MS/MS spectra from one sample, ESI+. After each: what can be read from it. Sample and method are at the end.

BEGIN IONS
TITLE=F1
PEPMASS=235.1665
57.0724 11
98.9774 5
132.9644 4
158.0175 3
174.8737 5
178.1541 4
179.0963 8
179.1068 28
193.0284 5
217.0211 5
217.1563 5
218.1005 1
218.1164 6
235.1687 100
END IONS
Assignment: Tentative composition C15H23O2+. A better scan would help confirm this. Eluted at 3.1 min.

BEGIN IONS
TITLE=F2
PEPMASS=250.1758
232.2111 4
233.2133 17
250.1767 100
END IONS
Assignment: Ion formula C13H25NNaO2+; adduct and structure open. Another ion of the same compound would help confirm this. Eluted at 3.4 min.

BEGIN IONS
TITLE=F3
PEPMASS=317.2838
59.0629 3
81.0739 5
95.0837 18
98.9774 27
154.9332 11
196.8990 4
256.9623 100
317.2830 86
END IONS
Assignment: Tentative composition C22H37O+. Another ion of the same compound would help confirm this. Eluted at 3.4 min.

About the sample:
Species: Homo sapiens
Sample: clinical group: bipolar disorder (type I); material: fasted plasma; method: positive mode QTOF
Title: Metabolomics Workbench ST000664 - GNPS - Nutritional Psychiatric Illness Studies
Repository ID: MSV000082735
